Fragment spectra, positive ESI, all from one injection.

{"id": "F1", "charge_state": "1+", "selected_ion_mz": 318.2062, "mz_array": [318.2060,258.1483,223.8995,175.0752,153.0545,111.0441,93.0703,85.0647,74.0971,57.0704], "intensity_array": [1.00,0.03,0.05,0.03,0.02,0.02,0.02,0.02,0.21,0.02], "annotation": ["C19H28NO3+ (precursor)","","","C11H11O2+","C8H9O3+","C6H7O2+","C7H9+","C5H9O+","C4H12N+","C4H9+"]}
Result: Best ion formula, uncertain: C19H28NO3+. (p = 0.75). It comes off at 132 s.

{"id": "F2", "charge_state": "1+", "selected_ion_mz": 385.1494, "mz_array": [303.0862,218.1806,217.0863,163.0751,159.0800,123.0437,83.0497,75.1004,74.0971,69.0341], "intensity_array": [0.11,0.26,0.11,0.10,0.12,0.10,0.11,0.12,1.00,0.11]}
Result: Best ion formula, uncertain: C18H25O9+. Some main peaks are unassigned, so the spectrum may be mixed. It comes off at 162 s.

{"id": "F3", "charge_state": "1+", "selected_ion_mz": 418.1707, "mz_array": [319.1186,218.0657,218.0403,89.0602,87.0446,74.0970,57.0706], "intensity_array": [0.06,0.17,0.07,0.06,0.34,1.00,0.08], "annotation": ["C17H19O6+","C8H12NO6+","","C4H9O2+","C4H7O2+","C4H12N+","C4H9+"]}
Result: Best ion formula, uncertain: C18H28NO10+. This ion alone may not settle the call. (p = 0.67). It comes off at 179 s.

{"id": "F4", "charge_state": "1+", "selected_ion_mz": 414.1759, "mz_array": [341.2629,340.2574,323.2516,322.2490,210.1669,209.1650,74.0970,57.0706], "intensity_array": [0.19,0.04,0.18,0.04,0.06,0.04,1.00,0.09], "annotation": ["","","","","","","C4H12N+","C4H9+"]}
Result: Best ion formula, uncertain: C19H28NO9+. (p = 0.51). It comes off at 181 s.

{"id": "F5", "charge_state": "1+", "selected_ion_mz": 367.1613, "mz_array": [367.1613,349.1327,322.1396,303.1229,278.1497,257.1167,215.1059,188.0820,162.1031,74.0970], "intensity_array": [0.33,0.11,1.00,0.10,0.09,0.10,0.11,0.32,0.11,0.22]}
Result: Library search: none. No confident formula. Mass differences fit CH3NO to 322.1396. Small ions: 162.1031 C9H12N3+, 74.0970 C4H12N+. It comes off at 214 s.

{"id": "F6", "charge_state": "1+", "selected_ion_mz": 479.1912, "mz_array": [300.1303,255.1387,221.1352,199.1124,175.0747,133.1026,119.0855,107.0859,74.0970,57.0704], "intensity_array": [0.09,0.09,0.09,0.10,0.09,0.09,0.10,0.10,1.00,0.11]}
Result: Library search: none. No confident formula. Small ions: 119.0855 C9H11+, 107.0859 C8H11+, 74.0970 C4H12N+, 57.0704 C4H9+. It comes off at 311 s.

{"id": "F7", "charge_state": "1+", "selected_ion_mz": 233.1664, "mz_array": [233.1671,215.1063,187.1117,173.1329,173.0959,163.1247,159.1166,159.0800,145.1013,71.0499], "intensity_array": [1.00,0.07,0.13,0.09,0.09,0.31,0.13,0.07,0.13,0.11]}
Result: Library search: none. No confident formula. Small ions: 173.1329 C13H17+, 145.1013 C11H13+. It comes off at 331 s.

{"id": "F8", "charge_state": "1+", "selected_ion_mz": 321.1696, "mz_array": [321.1729,303.1594,257.1518,229.1225,215.1430,187.1118,171.1164,159.1168,140.0706,69.0705], "intensity_array": [0.29,0.30,0.25,0.29,0.26,0.27,0.25,0.26,1.00,0.87], "annotation": ["C18H25O5+ (precursor)","C18H23O4+","","C15H17O2+","C15H19O+","C13H15O+","C13H15+","C12H15+","","C5H9+"]}
Result: C18H25O5+; most likely C18H24O5 as [M+H]+. No structure assigned. (p = 0.84). It comes off at 332 s.

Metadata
Source given for the study: environmental samples
Instrument: Q Exactive
Preparation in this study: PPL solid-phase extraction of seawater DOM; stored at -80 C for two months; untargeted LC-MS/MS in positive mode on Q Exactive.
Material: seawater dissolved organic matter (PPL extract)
Method: LC-MS/MS positive mode, Q Exactive
Setting: shipboard incubation experiment
Dataset: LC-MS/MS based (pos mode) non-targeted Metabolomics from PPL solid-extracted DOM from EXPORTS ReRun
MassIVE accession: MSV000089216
